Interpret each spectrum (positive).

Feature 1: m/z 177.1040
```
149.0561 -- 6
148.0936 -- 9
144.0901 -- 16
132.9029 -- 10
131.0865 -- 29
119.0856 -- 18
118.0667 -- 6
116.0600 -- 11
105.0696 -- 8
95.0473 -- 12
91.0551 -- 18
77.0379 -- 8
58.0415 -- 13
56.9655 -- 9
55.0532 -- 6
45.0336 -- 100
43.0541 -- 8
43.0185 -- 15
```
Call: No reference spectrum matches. Candidate ion formulas, none certain: C8H18O2P+, score 0.21. Small ions: 119.0856 C9H11+, 105.0696 C8H9+, 45.0336 C2H5O+, 43.0541 C3H7+, 43.0185 C2H3O+.

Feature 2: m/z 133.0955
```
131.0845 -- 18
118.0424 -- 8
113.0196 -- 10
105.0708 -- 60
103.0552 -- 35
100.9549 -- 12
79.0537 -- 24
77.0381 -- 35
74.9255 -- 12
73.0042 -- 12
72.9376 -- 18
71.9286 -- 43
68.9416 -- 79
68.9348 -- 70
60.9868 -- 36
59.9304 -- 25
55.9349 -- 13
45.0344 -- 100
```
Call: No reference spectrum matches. No formula scored well.

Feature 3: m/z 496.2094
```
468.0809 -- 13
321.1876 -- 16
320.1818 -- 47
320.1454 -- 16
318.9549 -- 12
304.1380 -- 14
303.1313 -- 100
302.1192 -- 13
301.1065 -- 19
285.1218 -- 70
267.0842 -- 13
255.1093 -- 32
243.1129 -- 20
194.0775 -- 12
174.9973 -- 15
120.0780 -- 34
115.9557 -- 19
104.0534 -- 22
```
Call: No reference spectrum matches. Candidate ion formulas, none certain: C23H34N3O7S+, score 0.09.

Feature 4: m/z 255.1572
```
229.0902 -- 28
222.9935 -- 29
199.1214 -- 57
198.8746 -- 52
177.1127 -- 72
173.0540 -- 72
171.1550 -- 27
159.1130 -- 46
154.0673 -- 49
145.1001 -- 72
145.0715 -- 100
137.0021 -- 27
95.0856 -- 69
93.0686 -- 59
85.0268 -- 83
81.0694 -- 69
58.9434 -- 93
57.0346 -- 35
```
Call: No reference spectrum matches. No formula scored well. Small ions: 81.0694 C6H9+.

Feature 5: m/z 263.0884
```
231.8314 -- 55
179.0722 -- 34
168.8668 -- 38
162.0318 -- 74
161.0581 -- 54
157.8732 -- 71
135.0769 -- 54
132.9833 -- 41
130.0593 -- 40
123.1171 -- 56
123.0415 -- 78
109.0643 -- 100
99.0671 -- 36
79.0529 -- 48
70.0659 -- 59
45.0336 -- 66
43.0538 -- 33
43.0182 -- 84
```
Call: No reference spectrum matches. No formula scored well. Small ions: 123.1171 C9H15+, 45.0336 C2H5O+, 43.0538 C3H7+, 43.0182 C2H3O+.

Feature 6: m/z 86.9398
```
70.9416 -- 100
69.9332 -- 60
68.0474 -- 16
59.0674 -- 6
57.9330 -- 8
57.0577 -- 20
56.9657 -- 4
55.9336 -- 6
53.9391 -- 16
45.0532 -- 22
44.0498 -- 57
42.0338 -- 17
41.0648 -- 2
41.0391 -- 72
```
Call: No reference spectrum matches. No formula scored well.

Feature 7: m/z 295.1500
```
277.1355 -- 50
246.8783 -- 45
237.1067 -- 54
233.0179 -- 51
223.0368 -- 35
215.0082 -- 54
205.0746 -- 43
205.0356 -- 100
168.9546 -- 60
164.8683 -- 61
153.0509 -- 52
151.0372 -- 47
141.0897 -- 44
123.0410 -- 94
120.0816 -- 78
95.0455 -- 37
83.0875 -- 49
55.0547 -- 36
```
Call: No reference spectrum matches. No formula scored well. Small ions: 55.0547 C4H7+.

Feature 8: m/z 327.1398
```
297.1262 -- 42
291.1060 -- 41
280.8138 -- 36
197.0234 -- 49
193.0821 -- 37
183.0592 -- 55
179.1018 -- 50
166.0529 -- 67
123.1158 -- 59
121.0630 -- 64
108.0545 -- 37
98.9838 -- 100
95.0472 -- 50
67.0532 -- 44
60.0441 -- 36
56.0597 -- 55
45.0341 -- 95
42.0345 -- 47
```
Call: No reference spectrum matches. No formula scored well. Small ions: 123.1158 C9H15+, 60.0441 C2H6NO+, 45.0341 C2H5O+, 42.0345 C2H4N+.

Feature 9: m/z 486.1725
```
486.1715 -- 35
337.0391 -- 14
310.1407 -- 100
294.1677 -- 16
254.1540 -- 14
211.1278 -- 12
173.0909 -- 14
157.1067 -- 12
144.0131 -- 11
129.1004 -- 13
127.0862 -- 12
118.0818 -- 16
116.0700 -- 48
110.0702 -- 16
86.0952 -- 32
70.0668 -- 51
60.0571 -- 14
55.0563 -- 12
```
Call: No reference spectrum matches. No formula scored well. Losses from the precursor: C6H8O6 to 310.1407. Small ions: 173.0909 C7H13N2O3+, 116.0700 C5H10NO2+.

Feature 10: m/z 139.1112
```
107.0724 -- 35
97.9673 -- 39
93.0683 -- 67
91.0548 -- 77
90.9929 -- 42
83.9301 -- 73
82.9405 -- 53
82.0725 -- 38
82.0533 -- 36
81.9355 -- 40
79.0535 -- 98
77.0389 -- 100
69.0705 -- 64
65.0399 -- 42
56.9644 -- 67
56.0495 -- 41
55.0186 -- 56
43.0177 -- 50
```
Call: The ion is C9H15O+. Much of the strong signal is not assigned to this ion.

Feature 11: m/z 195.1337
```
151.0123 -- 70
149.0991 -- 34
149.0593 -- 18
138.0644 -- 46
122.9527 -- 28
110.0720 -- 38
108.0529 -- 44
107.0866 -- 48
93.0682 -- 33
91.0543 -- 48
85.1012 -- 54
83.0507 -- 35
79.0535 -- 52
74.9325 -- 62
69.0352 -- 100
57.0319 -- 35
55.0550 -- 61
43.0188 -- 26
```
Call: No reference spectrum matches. No formula scored well. Small ions: 85.1012 C6H13+.

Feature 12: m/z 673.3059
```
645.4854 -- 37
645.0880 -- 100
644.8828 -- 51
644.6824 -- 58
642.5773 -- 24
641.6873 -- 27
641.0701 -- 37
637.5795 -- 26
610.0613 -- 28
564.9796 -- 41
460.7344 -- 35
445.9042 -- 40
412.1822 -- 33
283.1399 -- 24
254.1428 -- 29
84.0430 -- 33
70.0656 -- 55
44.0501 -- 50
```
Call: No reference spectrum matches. No formula scored well. Small ions: 70.0656 C4H8N+, 44.0501 C2H6N+.

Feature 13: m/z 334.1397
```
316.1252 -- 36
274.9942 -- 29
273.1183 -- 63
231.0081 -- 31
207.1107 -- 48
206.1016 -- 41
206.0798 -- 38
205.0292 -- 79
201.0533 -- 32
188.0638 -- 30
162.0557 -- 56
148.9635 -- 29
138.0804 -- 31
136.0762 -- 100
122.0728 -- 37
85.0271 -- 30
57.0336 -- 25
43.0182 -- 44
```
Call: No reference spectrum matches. No formula scored well. Small ions: 136.0762 C8H10NO+, 57.0336 C3H5O+, 43.0182 C2H3O+.

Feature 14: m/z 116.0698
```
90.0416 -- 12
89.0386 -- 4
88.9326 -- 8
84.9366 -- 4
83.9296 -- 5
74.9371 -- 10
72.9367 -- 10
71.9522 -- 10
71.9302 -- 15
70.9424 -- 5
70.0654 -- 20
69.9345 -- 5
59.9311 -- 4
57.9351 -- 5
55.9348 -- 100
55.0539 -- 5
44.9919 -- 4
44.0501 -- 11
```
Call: The ion is C5H10NO2+. Much of the strong signal is not assigned to this ion.

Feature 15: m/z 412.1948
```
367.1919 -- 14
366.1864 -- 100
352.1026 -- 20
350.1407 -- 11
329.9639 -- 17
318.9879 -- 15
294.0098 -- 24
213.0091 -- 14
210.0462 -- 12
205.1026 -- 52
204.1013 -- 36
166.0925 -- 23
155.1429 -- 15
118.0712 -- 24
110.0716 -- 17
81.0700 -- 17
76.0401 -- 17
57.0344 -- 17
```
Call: Ion formula probably C20H30NO8+.

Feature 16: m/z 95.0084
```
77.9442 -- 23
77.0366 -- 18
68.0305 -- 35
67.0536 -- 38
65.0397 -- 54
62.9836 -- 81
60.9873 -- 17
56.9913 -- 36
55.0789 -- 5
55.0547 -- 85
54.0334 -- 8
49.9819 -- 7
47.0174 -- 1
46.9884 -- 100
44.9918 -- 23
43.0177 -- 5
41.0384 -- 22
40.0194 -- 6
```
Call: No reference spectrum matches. No formula scored well.

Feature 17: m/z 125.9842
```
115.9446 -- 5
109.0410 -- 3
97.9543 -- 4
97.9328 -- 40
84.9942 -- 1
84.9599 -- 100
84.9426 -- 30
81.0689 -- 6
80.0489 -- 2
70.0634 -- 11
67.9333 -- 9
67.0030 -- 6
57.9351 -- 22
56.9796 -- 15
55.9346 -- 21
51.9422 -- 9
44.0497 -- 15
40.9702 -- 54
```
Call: Reads as inorganic or metal-containing ion. Estimated probability 0.80.

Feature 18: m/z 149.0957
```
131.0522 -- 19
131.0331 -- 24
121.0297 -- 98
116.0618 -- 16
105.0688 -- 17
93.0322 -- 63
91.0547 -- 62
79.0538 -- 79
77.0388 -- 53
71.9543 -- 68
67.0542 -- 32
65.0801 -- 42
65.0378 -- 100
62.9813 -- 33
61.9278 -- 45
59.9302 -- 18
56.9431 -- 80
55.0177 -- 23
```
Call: The ion is C10H13O+.

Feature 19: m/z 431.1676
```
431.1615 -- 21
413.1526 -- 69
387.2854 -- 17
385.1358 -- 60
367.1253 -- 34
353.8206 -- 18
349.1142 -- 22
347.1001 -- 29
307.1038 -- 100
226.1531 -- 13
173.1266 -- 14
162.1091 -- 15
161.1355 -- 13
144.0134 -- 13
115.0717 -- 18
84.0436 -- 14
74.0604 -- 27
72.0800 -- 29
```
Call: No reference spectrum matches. No formula scored well. Small ions: 84.0436 C4H6NO+, 74.0604 C3H8NO+, 72.0800 C4H10N+.

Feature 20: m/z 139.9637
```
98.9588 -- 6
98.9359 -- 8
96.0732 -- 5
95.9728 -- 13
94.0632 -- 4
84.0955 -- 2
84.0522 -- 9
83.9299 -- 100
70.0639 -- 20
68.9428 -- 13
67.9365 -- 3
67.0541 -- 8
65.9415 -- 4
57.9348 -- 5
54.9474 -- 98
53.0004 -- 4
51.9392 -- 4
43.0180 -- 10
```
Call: Reads as inorganic or metal-containing ion. Estimated probability 0.80.

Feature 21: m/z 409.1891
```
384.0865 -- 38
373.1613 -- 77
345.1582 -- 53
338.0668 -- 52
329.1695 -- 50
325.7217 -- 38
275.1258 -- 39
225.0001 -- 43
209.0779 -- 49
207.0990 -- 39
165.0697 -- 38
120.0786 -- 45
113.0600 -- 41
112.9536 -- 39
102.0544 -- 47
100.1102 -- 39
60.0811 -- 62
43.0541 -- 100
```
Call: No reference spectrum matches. No formula scored well. Small ions: 113.0600 C6H9O2+, 102.0544 C4H8NO2+, 60.0811 C3H10N+, 43.0541 C3H7+.

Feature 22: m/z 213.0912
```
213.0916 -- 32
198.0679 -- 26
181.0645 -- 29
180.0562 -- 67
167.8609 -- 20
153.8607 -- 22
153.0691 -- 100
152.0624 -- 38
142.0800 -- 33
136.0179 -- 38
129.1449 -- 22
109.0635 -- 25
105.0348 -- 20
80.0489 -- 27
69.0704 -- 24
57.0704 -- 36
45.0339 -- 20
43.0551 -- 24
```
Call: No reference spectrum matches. No formula scored well. Losses from the precursor: CH4O to 181.0645. Small ions: 80.0489 C5H6N+, 57.0704 C4H9+, 45.0339 C2H5O+.

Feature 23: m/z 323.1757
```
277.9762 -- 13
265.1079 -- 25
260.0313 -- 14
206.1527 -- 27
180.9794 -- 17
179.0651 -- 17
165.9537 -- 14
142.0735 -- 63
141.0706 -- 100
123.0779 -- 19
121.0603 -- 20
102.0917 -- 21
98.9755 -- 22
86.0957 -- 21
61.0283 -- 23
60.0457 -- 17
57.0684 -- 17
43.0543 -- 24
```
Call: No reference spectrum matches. No formula scored well. Small ions: 102.0917 C5H12NO+, 86.0957 C5H12N+, 61.0283 C2H5O2+, 43.0543 C3H7+.

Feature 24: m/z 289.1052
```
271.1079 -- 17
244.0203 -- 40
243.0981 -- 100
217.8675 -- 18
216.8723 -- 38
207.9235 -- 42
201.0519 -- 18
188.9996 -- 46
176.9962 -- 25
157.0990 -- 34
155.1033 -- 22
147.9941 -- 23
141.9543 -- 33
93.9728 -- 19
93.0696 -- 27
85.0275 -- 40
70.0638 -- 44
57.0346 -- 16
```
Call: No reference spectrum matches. No formula scored well. Small ions: 93.0696 C7H9+, 85.0275 C4H5O2+.

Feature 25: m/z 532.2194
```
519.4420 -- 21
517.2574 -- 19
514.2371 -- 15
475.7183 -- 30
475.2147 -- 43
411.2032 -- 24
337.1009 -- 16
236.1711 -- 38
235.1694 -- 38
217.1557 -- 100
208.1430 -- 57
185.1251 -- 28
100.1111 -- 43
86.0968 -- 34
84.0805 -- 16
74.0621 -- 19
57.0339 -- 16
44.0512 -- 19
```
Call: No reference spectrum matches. No formula scored well. Small ions: 86.0968 C5H12N+, 84.0805 C5H10N+, 57.0339 C3H5O+.

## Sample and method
Organism or sample type: Homo sapiens
MS platform: 6545 Q-TOF LC/MS
Dataset: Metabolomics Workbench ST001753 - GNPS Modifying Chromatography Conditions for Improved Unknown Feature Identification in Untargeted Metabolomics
Keywords: GNPS
Accession: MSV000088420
